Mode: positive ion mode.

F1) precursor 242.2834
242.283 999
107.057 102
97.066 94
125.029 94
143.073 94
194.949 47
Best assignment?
Best ion formula, uncertain: C16H36N+. RT = 552 s

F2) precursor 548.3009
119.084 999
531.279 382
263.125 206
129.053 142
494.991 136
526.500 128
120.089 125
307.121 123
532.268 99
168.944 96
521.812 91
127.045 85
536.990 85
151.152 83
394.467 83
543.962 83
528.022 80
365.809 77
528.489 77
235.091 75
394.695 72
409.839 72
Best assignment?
Best ion formula, uncertain: C34H38N5O2+. RT = 447 s

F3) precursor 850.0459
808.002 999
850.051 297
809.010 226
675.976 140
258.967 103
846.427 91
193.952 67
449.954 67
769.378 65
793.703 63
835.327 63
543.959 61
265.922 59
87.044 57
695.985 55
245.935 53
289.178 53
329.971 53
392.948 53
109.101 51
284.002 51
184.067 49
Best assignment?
Small ions: 109.101 C8H13+, 87.044 C4H7O2+. RT = 503 s

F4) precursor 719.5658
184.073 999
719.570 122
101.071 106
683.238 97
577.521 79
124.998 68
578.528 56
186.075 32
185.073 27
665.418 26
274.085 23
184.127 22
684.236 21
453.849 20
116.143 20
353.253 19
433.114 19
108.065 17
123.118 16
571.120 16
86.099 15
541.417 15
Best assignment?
Fragments: 184.073 C5H15NO4P+, 124.998 C4HN2O3+, 101.071 C4H9N2O+. C39H80N2O7P+; most likely C39H79N2O7P as [M+H]+. No structure assigned. RT = 591 s

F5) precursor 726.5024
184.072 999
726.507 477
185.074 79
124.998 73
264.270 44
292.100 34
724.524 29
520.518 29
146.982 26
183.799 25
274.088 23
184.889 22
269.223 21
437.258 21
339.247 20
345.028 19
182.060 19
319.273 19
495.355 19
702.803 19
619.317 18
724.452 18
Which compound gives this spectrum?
C40H73NO8P+; most likely C40H72NO8P as [M+H]+. No structure assigned. Likely class: Glycerophospholipids. A better scan would help confirm this. RT = 557 s

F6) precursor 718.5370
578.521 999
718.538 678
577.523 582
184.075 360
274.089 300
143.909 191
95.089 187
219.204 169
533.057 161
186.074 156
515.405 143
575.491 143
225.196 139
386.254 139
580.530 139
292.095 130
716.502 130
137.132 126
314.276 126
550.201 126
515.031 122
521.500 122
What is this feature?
Composition C39H77NO8P+; not identified further. A better scan would help confirm this. RT = 485 s

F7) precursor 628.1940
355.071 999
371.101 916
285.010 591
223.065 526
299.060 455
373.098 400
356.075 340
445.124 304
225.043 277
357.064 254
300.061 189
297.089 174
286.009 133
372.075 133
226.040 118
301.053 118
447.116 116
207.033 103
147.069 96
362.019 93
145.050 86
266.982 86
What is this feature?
Reads as siloxane background ion. A better scan would help confirm this. RT = 558 s

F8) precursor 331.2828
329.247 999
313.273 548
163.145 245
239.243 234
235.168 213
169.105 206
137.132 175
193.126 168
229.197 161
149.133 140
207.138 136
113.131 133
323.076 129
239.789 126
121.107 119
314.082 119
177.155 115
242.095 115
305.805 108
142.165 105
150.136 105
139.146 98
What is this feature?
Best ion formula, uncertain: C19H39O4+. A better scan would help confirm this. Much of the strong signal is not assigned to this ion. RT = 410 s

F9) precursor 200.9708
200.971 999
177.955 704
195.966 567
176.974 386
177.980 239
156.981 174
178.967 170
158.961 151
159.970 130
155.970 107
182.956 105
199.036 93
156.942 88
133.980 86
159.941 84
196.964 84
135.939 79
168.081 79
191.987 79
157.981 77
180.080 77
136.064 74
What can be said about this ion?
Precursor loses C2H2O to 158.961, CO2 to 156.981. Best ion formula, uncertain: C9H3ClNaO2+. RT = 474 s

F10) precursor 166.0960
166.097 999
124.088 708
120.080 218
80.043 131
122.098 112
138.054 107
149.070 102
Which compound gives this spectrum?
Precursor loses NH3 to 149.070. C8H12N3O+; most likely C8H11N3O as [M+H]+. No structure assigned. RT = 613 s

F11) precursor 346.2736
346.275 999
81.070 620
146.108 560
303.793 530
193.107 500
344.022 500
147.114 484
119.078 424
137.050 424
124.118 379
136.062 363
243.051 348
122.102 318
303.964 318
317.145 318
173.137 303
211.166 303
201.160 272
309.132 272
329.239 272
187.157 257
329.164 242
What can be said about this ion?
Composition C22H36NO2+; not identified further. Much of the strong signal is not assigned to this ion. RT = 413 s

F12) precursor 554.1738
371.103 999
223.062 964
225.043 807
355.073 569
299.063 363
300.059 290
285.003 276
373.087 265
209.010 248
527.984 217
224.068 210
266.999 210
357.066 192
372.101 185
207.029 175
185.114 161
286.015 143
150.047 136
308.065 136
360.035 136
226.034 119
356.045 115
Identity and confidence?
Fragments: 286.015 C14H8NO4S+, 285.003 C12H7F2O4S+. [M+H-H2O]+ of C26H29F4N3O5S; a weak lead is UNII-UR3U6PEG4B, COc1ccc(CCN2CCC(c3nc(COCC(F)(F)F)c(-c4ccc(F)cc4)o3)CC2)cc1S(N)(=O)=O or something close to it. RT = 482 s.
Structure candidates for C26H29F4N3O5S [M+H-H2O]+, most likely first: UNII-UR3U6PEG4B, COc1ccc(CCN2CCC(c3nc(COCC(F)(F)F)c(-c4ccc(F)cc4)o3)CC2)cc1S(N)(=O)=O, p=0.43; something else, p=0.57

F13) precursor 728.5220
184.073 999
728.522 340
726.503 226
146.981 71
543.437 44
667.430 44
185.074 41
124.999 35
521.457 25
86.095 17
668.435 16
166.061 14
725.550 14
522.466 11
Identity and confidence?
C40H75NO8P+; most likely C40H74NO8P as [M+H]+. No structure assigned. Likely class: Glycerophospholipids. RT = 617 s

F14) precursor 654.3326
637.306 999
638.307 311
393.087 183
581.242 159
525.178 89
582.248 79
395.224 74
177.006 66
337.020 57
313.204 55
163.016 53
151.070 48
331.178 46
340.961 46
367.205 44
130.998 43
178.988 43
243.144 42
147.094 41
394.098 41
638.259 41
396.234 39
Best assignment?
Precursor loses NH3 to 637.306. Best ion formula, uncertain: C33H54NO8P2+. This spectrum alone may not be enough to confirm it. RT = 465 s.
Structure candidates for C33H50O8P2 [M+NH4]+, most likely first: CC(C)(C)c1ccc(OP2(=O)OCC3(CO2)COP(=O)(Oc2ccc(C(C)(C)C)cc2C(C)(C)C)OC3)c(C(C)(C)C)c1, p=0.25; something else, p=0.75

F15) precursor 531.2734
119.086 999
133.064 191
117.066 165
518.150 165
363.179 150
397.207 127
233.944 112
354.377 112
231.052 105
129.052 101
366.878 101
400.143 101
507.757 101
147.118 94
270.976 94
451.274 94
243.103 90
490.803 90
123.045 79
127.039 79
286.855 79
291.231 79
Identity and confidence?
Main product ions: 363.179 C20H27O6+, 133.064 C9H9O+, 127.039 C6H7O3+, 119.086 C9H11+. Best ion formula, uncertain: C33H39O6+. RT = 446 s

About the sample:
Organism or sample type: Mus musculus
Mass spectrometer: Bruker impact HD (Q-TOF)
Time: embryonic day 15.5
Title: Maternal and fetal metabolites during MIA (mosue) E15.5
Keywords: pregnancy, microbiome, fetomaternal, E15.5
